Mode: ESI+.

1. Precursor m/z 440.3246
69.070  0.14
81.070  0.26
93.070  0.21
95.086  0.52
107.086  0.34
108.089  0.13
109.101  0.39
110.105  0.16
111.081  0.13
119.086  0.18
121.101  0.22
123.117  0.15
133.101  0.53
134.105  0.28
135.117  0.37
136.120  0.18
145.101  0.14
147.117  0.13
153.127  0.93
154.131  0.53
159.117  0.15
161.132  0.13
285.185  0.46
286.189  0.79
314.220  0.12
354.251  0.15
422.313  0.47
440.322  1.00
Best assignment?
Best ion formula, uncertain: C29H43O3+. The selected precursor is its M+1 isotope peak. (p = 0.83). Observed at 5.9 min.

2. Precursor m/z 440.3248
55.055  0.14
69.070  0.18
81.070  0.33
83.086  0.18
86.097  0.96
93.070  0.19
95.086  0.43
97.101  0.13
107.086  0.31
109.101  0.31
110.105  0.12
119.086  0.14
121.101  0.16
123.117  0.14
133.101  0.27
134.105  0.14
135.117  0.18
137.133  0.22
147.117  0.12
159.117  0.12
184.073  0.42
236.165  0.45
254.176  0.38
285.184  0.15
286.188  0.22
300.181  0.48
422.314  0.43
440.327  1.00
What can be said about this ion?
Mass differences fit H2O to 422.314. Fragments with one fitting formula: 137.133 C10H17+, 123.117 C9H15+, 119.086 C9H11+, 109.101 C8H13+, 107.086 C8H11+, 97.101 C7H13+, 95.086 C7H11+, 93.070 C7H9+, 86.097 C5H12N+, 83.086 C6H11+, 81.070 C6H9+, 69.070 C5H9+, 55.055 C4H7+. Ranked ion formulas (unconfirmed): C25H43N3NaO2+, score 0.19. Observed at 5.0 min.

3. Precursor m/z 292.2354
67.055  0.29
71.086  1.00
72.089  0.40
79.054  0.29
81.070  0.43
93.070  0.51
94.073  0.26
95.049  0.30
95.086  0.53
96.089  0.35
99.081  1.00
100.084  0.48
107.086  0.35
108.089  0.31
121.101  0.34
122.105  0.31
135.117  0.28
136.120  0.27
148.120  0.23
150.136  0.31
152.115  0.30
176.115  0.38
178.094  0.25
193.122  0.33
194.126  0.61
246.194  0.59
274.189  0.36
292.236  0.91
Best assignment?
Composition C19H31O2+; not identified further. The selected precursor is its M+1 isotope peak. (p = 0.97). Observed at 5.8 min.

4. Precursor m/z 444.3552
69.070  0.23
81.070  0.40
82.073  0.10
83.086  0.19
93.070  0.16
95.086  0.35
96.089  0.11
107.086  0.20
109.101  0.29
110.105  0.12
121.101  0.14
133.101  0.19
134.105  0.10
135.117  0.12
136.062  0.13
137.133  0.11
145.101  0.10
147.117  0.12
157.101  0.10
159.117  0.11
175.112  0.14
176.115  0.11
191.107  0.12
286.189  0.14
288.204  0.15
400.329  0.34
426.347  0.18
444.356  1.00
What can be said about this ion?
Composition C29H47O3+; not identified further. The selected precursor is its M+1 isotope peak. (p = 0.95). Observed at 5.9 min.

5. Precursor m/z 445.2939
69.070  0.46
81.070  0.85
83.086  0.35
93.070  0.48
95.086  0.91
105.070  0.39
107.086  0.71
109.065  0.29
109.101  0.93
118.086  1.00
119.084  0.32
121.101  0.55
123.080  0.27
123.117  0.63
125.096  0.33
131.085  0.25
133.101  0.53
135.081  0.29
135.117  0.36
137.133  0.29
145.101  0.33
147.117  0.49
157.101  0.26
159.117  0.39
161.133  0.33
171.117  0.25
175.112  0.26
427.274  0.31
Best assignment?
Composition C27H41O5+; not identified further. (p = 0.96). Observed at 4.9 min.
Assigned peaks: 175.112 C12H15O+; 171.117 C13H15+; 161.133 C12H17+; 157.101 C12H13+; 137.133 C10H17+; 135.081 C9H11O+; 125.096 C8H13O+; 123.117 C9H15+; 123.080 C8H11O+; 109.101 C8H13+; 109.065 C7H9O+; 107.086 C8H11+; 105.070 C8H9+; 95.086 C7H11+; 93.070 C7H9+; 83.086 C6H11+; 81.070 C6H9+; 69.070 C5H9+

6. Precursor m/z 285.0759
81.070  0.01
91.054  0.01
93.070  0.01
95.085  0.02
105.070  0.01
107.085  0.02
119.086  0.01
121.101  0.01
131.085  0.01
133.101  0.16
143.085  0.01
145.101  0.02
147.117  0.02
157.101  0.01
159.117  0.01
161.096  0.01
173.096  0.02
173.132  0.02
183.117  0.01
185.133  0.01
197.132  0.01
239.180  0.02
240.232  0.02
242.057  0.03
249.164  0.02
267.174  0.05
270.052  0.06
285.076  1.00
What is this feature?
Best ion formula, uncertain: C16H13O5+. Observed at 5.1 min.

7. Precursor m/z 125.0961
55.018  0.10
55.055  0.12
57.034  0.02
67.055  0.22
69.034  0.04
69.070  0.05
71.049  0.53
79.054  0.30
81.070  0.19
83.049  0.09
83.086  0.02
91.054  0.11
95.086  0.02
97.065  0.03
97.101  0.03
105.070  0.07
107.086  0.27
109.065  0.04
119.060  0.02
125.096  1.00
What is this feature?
Composition C8H13O+; not identified further. A better scan would help confirm this. (p = 0.98). Observed at 6.2 min.
Assigned peaks: 125.096 precursor; 109.065 C7H9O+; 107.086 C8H11+; 97.101 C7H13+; 97.065 C6H9O+; 95.086 C7H11+; 91.054 C7H7+; 83.086 C6H11+; 83.049 C5H7O+; 81.070 C6H9+; 79.054 C6H7+; 71.049 C4H7O+; 69.070 C5H9+; 69.034 C4H5O+; 67.055 C5H7+; 55.055 C4H7+; 55.018 C3H3O+

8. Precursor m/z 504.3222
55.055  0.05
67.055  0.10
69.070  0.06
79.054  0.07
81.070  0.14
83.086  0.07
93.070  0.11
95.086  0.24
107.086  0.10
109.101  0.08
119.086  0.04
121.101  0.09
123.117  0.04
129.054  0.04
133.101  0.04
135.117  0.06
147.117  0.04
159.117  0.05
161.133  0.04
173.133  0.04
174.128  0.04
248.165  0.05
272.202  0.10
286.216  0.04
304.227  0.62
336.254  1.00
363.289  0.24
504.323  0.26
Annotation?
Best ion formula, uncertain: C31H42N3O3+. (p = 0.79). Observed at 6.2 min.
Assigned peaks: 504.323 precursor; 336.254 C20H34NO3+; 304.227 C19H30NO2+; 272.202 C18H26NO+; 248.165 C15H22NO2+; 174.128 C12H16N+; 173.133 C13H17+; 129.054 C6H9O3+; 119.086 C9H11+; 109.101 C8H13+; 107.086 C8H11+; 95.086 C7H11+; 93.070 C7H9+; 83.086 C6H11+; 81.070 C6H9+; 79.054 C6H7+; 69.070 C5H9+; 67.055 C5H7+; 55.055 C4H7+

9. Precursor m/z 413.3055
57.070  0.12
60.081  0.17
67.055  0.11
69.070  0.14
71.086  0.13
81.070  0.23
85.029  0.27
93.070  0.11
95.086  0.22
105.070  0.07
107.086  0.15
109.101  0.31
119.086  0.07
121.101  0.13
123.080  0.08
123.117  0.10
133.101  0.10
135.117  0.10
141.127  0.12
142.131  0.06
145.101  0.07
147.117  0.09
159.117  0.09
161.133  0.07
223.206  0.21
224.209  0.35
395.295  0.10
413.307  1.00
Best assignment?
Best ion formula, uncertain: C27H41O3+. (p = 0.86). Observed at 5.3 min.
Assigned peaks: 413.307 precursor; 395.295 C27H39O2+; 223.206 C15H27O+; 161.133 C12H17+; 141.127 C9H17O+; 123.117 C9H15+; 123.080 C8H11O+; 119.086 C9H11+; 109.101 C8H13+; 107.086 C8H11+; 105.070 C8H9+; 95.086 C7H11+; 93.070 C7H9+; 85.029 C4H5O2+; 81.070 C6H9+; 71.086 C5H11+; 69.070 C5H9+; 67.055 C5H7+; 57.070 C4H9+

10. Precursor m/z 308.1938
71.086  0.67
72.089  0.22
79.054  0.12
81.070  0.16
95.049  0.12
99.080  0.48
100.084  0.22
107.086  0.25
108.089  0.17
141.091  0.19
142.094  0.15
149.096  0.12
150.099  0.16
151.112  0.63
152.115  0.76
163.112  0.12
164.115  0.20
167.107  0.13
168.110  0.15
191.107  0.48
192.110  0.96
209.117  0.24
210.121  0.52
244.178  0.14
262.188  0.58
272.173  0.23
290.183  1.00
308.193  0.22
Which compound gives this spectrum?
Best ion formula, uncertain: C18H27O4+. The selected precursor is its M+1 isotope peak. Observed at 5.1 min.

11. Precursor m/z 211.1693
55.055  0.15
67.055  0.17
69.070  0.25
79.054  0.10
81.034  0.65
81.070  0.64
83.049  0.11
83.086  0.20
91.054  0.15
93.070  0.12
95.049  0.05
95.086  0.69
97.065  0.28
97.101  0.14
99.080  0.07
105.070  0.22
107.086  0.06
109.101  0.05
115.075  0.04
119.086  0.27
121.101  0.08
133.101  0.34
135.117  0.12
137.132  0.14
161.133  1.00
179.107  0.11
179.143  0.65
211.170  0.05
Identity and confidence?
Tentatively the lipid FA 12:2 methyl ester (C13H22O2, [M+H]+). (p = 0.53). Observed at 6.3 min.
Assigned peaks: 211.170 precursor; 179.143 C12H19O+; 161.133 C12H17+; 137.132 C10H17+; 115.075 C6H11O2+; 109.101 C8H13+; 107.086 C8H11+; 105.070 C8H9+; 99.080 C6H11O+; 97.101 C7H13+; 97.065 C6H9O+; 95.086 C7H11+; 95.049 C6H7O+; 93.070 C7H9+; 91.054 C7H7+; 83.086 C6H11+; 83.049 C5H7O+; 81.070 C6H9+; 81.034 C5H5O+; 79.054 C6H7+; 69.070 C5H9+; 67.055 C5H7+; 55.055 C4H7+

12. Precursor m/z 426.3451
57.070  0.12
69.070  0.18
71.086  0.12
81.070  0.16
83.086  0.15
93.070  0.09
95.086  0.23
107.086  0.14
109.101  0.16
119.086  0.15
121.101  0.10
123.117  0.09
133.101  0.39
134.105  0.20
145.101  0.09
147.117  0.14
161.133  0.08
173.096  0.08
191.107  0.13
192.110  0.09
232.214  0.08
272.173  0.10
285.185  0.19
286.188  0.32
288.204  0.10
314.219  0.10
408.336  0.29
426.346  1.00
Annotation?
Best ion formula, uncertain: C29H45O2+. The selected precursor is its M+1 isotope peak. (p = 0.65). Observed at 5.9 min.

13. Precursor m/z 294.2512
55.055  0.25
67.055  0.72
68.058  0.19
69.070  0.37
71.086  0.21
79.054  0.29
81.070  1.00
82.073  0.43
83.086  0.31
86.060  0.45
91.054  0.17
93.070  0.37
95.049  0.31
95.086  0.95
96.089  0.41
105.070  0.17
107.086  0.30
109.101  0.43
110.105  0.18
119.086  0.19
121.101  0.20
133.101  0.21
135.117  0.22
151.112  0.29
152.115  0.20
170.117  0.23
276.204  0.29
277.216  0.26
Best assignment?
Tentatively the lipid FA 17:3 ethyl ester (C19H32O2, [M+H]+). The selected precursor is its M+1 isotope peak. (p = 0.63). Observed at 6.0 min.

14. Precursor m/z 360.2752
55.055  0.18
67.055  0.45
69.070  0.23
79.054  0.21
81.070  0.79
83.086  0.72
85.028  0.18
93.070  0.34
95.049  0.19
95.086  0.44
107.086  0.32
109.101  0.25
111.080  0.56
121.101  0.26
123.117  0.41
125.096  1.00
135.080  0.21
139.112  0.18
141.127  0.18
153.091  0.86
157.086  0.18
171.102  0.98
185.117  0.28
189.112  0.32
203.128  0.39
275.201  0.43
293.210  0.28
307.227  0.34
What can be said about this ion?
Best ion formula, uncertain: C19H38NO5+. (p = 0.80). Observed at 6.2 min.
Assigned peaks: 307.227 C19H31O3+; 293.210 C18H29O3+; 275.201 C18H27O2+; 203.128 C10H19O4+; 189.112 C9H17O4+; 185.117 C10H17O3+; 171.102 C9H15O3+; 157.086 C8H13O3+; 153.091 C9H13O2+; 141.127 C9H17O+; 139.112 C9H15O+; 135.080 C9H11O+; 125.096 C8H13O+; 123.117 C9H15+; 111.080 C7H11O+; 109.101 C8H13+; 107.086 C8H11+; 95.086 C7H11+; 95.049 C6H7O+; 93.070 C7H9+; 85.028 C4H5O2+; 83.086 C6H11+; 81.070 C6H9+; 79.054 C6H7+; 69.070 C5H9+; 67.055 C5H7+; 55.055 C4H7+

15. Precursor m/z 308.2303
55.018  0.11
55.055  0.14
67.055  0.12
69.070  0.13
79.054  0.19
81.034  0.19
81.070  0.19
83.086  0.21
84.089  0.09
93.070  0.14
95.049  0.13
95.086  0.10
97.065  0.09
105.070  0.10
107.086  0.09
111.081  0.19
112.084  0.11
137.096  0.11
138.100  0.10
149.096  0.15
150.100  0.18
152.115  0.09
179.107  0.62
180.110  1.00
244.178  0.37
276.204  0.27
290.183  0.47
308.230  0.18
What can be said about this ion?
Best ion formula, uncertain: C19H31O3+. The selected precursor is its M+1 isotope peak. (p = 0.81). Observed at 6.3 min.

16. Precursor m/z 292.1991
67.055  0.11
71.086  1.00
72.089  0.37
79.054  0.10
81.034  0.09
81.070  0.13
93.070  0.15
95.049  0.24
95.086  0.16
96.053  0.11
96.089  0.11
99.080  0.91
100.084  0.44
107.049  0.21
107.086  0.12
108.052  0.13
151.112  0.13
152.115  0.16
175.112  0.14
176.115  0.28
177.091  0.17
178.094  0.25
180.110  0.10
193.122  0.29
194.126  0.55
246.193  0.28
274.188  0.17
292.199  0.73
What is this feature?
Composition C18H27O3+; not identified further. The selected precursor is its M+1 isotope peak. (p = 0.97). Observed at 5.9 min.

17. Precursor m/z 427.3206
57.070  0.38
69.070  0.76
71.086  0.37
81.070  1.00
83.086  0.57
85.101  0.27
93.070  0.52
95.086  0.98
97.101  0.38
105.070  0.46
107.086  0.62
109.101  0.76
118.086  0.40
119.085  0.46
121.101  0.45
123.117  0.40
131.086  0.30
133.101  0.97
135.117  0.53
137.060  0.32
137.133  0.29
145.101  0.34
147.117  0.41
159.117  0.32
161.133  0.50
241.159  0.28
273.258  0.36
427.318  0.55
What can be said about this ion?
Fragments with one fitting formula: 161.133 C12H17+, 137.133 C10H17+, 137.060 C8H9O2+, 123.117 C9H15+, 119.085 C9H11+, 118.086 C5H12NO2+, 109.101 C8H13+, 107.086 C8H11+, 105.070 C8H9+, 97.101 C7H13+, 95.086 C7H11+, 93.070 C7H9+, 85.101 C6H13+, 83.086 C6H11+, 81.070 C6H9+, 71.086 C5H11+, 69.070 C5H9+, 57.070 C4H9+. Observed at 5.7 min.

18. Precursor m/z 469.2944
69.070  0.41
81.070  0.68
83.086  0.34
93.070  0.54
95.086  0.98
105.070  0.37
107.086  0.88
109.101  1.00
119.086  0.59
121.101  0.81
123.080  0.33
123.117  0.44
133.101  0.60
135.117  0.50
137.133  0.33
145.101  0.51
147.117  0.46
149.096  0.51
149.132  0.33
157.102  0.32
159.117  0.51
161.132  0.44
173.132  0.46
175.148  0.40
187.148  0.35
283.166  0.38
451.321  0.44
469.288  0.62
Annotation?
Ranked ion formulas (unconfirmed): C29H41O5+, score 0.79. Assuming C29H41O5+: main product ions: 187.148 C14H19+, 175.148 C13H19+, 173.132 C13H17+, 161.132 C12H17+, 157.102 C12H13+, 149.132 C11H17+, 149.096 C10H13O+, 137.133 C10H17+, 123.117 C9H15+, 123.080 C8H11O+, 119.086 C9H11+, 109.101 C8H13+, 107.086 C8H11+, 105.070 C8H9+, 95.086 C7H11+, 93.070 C7H9+, 83.086 C6H11+, 81.070 C6H9+, 69.070 C5H9+. Observed at 5.3 min.

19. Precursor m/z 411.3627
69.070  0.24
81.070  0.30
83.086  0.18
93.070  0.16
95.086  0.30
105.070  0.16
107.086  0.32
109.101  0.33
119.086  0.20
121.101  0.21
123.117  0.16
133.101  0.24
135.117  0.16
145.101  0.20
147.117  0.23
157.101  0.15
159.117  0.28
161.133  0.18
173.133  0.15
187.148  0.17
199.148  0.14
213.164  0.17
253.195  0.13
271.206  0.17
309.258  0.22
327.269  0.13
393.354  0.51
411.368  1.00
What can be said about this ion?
Fragments with one fitting formula: 173.133 C13H17+, 161.133 C12H17+, 157.101 C12H13+, 123.117 C9H15+, 119.086 C9H11+, 109.101 C8H13+, 107.086 C8H11+, 105.070 C8H9+, 95.086 C7H11+, 93.070 C7H9+, 83.086 C6H11+, 81.070 C6H9+, 69.070 C5H9+. Observed at 5.5 min.

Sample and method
Source given for the study: environmental samples
Acquired on: Q Exactive
Sample: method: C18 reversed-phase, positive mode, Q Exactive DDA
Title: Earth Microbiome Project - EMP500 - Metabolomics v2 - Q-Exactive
